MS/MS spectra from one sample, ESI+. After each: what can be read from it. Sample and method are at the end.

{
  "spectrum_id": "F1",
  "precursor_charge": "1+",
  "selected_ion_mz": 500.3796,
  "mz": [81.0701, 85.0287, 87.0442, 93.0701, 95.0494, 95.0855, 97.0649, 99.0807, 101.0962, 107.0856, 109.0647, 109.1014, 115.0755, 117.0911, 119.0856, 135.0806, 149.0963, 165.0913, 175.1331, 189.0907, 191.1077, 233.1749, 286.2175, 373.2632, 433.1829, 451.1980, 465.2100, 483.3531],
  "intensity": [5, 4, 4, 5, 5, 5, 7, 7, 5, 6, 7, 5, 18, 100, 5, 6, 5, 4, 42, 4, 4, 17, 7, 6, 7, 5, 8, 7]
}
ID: Likely PPG (8), CC(O)COC(C)COC(C)COC(C)COC(C)COC(C)COC(C)COC(C)CO (C24H50O9, [M+NH4]+). Class: Organooxygen compounds. Estimated probability 0.71. Elutes at 460 s.
Candidates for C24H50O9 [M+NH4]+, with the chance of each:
- PPG (8), CC(O)COC(C)COC(C)COC(C)COC(C)COC(C)COC(C)COC(C)CO, p=0.71
- OCCCOCCCOCCCOCCCOCCCOCCCOCCCOCCCO, p=0.05
- CC(O)COC(C)COC(C)COC(C)COCC(C)OCC(C)OCC(C)OCC(C)O, p=0.04
- something else, p=0.20
Peak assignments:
- m/z 483.3531 C24H51O9+
- m/z 233.1749 C12H25O4+
- m/z 191.1077 C12H15O2+
- m/z 189.0907 C12H13O2+
- m/z 175.1331 C9H19O3+
- m/z 165.0913 C10H13O2+
- m/z 149.0963 C10H13O+
- m/z 135.0806 C9H11O+
- m/z 119.0856 C9H11+
- m/z 117.0911 C6H13O2+
- m/z 115.0755 C6H11O2+
- m/z 109.1014 C8H13+
- m/z 109.0647 C7H9O+
- m/z 107.0856 C8H11+
- m/z 101.0962 C6H13O+
- m/z 99.0807 C6H11O+
- m/z 97.0649 C6H9O+
- m/z 95.0855 C7H11+
- m/z 95.0494 C6H7O+
- m/z 93.0701 C7H9+
- m/z 87.0442 C4H7O2+
- m/z 85.0287 C4H5O2+
- m/z 81.0701 C6H9+

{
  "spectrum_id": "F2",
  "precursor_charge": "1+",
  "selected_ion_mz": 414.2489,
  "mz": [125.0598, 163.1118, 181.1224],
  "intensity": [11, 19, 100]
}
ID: Likely formula C21H32O7 ([M+NH4]+, ion C21H36NO7+). Estimated probability 0.75. Elutes at 462 s.
Peak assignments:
- m/z 181.1224 C11H17O2+
- m/z 163.1118 C11H15O+
- m/z 125.0598 C7H9O2+

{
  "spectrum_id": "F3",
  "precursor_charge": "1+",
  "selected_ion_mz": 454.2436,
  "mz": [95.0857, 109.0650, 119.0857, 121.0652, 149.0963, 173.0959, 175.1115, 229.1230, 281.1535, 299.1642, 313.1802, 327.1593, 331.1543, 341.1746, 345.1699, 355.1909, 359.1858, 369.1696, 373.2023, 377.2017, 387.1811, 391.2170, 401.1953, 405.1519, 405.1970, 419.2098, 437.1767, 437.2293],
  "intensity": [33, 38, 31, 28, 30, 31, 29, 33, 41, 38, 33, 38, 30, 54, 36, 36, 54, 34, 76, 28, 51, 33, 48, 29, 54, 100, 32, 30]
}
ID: Likely formula C23H32O8 ([M+NH4]+, ion C23H36NO8+). Class: Prenol lipids. Estimated probability 0.96. Elutes at 462 s.
Peak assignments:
- m/z 401.1953 C23H29O6+
- m/z 387.1811 C22H27O6+
- m/z 373.2023 C22H29O5+
- m/z 369.1696 C22H25O5+
- m/z 359.1858 C21H27O5+
- m/z 355.1909 C22H27O4+
- m/z 345.1699 C20H25O5+
- m/z 341.1746 C21H25O4+
- m/z 327.1593 C20H23O4+
- m/z 313.1802 C20H25O3+
- m/z 229.1230 C15H17O2+
- m/z 175.1115 C12H15O+
- m/z 173.0959 C12H13O+
- m/z 149.0963 C10H13O+
- m/z 121.0652 C8H9O+
- m/z 119.0857 C9H11+
- m/z 109.0650 C7H9O+
- m/z 95.0857 C7H11+

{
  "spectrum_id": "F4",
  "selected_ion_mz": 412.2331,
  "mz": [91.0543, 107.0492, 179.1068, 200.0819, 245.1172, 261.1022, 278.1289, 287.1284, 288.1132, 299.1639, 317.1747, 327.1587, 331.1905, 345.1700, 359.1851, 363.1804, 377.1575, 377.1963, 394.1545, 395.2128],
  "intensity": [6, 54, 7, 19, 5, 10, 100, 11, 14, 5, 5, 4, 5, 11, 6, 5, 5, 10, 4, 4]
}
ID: Composition C21H34NO7+; not identified further. A better scan would help confirm this. Elutes at 469 s.

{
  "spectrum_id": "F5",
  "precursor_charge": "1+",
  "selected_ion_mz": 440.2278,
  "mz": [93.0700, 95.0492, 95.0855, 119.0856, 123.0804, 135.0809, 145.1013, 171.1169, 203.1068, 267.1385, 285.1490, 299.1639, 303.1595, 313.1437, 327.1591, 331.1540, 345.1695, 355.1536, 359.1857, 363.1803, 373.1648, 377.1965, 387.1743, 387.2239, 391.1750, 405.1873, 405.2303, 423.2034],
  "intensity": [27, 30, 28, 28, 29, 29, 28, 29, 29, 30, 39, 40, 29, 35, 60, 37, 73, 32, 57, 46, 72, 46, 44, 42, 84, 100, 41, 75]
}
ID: Likely formula C22H30O8 ([M+NH4]+, ion C22H34NO8+). Estimated probability 0.96. Elutes at 471 s.
Peak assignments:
- m/z 391.1750 C21H27O7+
- m/z 377.1965 C21H29O6+
- m/z 373.1648 C21H25O6+
- m/z 363.1803 C20H27O6+
- m/z 359.1857 C21H27O5+
- m/z 355.1536 C21H23O5+
- m/z 345.1695 C20H25O5+
- m/z 331.1540 C19H23O5+
- m/z 327.1591 C20H23O4+
- m/z 313.1437 C19H21O4+
- m/z 303.1595 C18H23O4+
- m/z 299.1639 C19H23O3+
- m/z 203.1068 C13H15O2+
- m/z 171.1169 C13H15+
- m/z 145.1013 C11H13+
- m/z 135.0809 C9H11O+
- m/z 123.0804 C8H11O+
- m/z 119.0856 C9H11+
- m/z 95.0855 C7H11+
- m/z 95.0492 C6H7O+
- m/z 93.0700 C7H9+

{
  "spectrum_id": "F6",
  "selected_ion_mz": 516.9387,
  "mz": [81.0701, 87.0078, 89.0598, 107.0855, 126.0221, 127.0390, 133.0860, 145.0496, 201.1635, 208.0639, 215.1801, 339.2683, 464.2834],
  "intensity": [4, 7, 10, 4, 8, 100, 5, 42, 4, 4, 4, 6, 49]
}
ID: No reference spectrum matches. No formula scored well. Low-mass fragments fit 145.0496 C6H9O4+, 127.0390 C6H7O3+, 89.0598 C4H9O2+, 87.0078 C3H3O3+. Elutes at 483 s.

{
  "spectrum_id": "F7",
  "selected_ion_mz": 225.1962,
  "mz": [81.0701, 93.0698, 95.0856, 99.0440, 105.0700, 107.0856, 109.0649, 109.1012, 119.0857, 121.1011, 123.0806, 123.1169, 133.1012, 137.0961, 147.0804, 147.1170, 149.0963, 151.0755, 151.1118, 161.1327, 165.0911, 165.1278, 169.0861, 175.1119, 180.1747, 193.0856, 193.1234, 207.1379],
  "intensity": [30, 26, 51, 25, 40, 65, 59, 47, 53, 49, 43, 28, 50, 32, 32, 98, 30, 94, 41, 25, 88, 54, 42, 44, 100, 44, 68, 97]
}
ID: Composition C13H25N2O+; not identified further. A better scan would help confirm this. Estimated probability 0.96. Elutes at 487 s.
Peak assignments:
- m/z 180.1747 C12H22N+
- m/z 165.1278 C11H17O+
- m/z 161.1327 C12H17+
- m/z 151.1118 C10H15O+
- m/z 147.1170 C11H15+
- m/z 137.0961 C9H13O+
- m/z 133.1012 C10H13+
- m/z 123.1169 C9H15+
- m/z 123.0806 C8H11O+
- m/z 121.1011 C9H13+
- m/z 119.0857 C9H11+
- m/z 109.1012 C8H13+
- m/z 109.0649 C7H9O+
- m/z 107.0856 C8H11+
- m/z 105.0700 C8H9+
- m/z 95.0856 C7H11+
- m/z 93.0698 C7H9+
- m/z 81.0701 C6H9+

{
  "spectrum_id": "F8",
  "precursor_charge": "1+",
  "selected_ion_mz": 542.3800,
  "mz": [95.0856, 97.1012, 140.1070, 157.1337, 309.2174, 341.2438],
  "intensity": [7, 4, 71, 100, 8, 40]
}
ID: Likely formula C28H51N3O7 ([M+H]+, ion C28H52N3O7+). Estimated probability 0.71. Elutes at 493 s.
Peak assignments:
- m/z 341.2438 C18H33N2O4+
- m/z 309.2174 C17H29N2O3+
- m/z 157.1337 C8H17N2O+
- m/z 140.1070 C8H14NO+
- m/z 97.1012 C7H13+
- m/z 95.0856 C7H11+

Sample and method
Source given for the study: Ocean Environmental Samples
Mass spectrometer: Q Exactive
This injection: method: Q Exactive LC-MS
Data set: 220420 PlumesBlooms EnvMetabOrbi
Tags: Ocean
